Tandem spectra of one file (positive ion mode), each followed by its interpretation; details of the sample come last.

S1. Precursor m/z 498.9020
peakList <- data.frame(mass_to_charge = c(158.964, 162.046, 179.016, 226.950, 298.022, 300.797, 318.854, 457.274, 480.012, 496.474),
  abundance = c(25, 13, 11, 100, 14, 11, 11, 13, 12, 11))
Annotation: Formula: undetermined. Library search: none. Eluted at 11.1 min.

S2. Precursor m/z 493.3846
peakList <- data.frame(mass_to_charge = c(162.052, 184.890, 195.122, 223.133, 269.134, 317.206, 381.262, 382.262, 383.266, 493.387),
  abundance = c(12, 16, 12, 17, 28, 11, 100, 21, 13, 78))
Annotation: C28H54NaO5+; most likely C28H54O5 as [M+Na]+. No structure assigned. This scan alone may not settle the call. Eluted at 11.4 min.
Peaks:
493.387 precursor
381.262 C20H38NaO5+
223.133 C13H19O3+
195.122 C8H19O5+
Structure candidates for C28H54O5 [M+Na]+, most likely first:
2-ethylhexyl 6-[6-(2-ethylhexoxy)-6-oxohexoxy]hexanoate, CCCCC(CC)COC(=O)CCCCCOCCCCCC(=O)OCC(CC)CCCC (0.17)
not listed (0.83)

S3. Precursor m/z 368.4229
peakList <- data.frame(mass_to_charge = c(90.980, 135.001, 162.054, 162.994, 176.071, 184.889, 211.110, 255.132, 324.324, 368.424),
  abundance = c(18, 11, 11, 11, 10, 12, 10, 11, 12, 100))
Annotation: Best ion formula, uncertain: C25H54N+. This scan alone may not settle the call. Eluted at 11.5 min.

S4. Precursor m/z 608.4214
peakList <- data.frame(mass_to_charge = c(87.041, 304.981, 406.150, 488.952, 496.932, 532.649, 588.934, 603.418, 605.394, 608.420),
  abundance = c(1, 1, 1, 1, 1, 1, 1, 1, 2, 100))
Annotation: Best ion formula, uncertain: C36H60NNaO3P+. Another ion of the same compound would help confirm this. Eluted at 11.8 min.

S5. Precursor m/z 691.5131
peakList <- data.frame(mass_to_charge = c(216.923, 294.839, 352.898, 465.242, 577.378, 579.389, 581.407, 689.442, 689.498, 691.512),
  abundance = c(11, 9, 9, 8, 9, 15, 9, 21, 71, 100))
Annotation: Best ion formula, uncertain: C41H71O8+. Eluted at 12.4 min.

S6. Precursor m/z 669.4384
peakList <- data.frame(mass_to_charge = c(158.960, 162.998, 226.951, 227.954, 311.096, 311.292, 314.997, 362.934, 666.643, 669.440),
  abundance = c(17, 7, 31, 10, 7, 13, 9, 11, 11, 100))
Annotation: Formula: undetermined. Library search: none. Eluted at 12.6 min.

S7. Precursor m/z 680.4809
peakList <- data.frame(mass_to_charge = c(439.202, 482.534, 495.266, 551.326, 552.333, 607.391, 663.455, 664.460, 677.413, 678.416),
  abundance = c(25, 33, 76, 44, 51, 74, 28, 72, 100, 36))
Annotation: Best ion formula, uncertain: C42H67NO4P+. Eluted at 13.0 min.

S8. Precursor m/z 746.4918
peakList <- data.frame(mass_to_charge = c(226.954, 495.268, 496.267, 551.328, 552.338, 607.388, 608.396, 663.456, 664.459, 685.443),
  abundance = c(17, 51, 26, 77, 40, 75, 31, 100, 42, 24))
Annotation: Ranked ion formulas (unconfirmed): C37H74NNaO10P+ (90% of fragment height). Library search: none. Eluted at 13.0 min.

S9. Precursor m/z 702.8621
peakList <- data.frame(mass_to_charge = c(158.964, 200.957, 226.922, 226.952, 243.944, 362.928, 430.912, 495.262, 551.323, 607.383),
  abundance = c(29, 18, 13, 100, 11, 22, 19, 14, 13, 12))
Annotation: Likely salt cluster ion: C7H14O21P2Na9+. This scan alone may not settle the call. Eluted at 13.2 min.

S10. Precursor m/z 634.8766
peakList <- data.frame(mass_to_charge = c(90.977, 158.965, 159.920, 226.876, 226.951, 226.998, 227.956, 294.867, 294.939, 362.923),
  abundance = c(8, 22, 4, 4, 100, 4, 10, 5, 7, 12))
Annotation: Likely inorganic or metal-containing ion. This scan alone may not settle the call. Eluted at 13.2 min.

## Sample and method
Source given for the study: Homo sapiens
Acquired on: maXis
Preparation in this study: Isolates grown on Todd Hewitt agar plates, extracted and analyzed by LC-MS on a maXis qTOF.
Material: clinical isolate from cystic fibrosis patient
Medium: Todd Hewitt agar
Title: CF Strains Todd Hewitt Agar
Tags: Cystic fibrosis, bacterial isolates
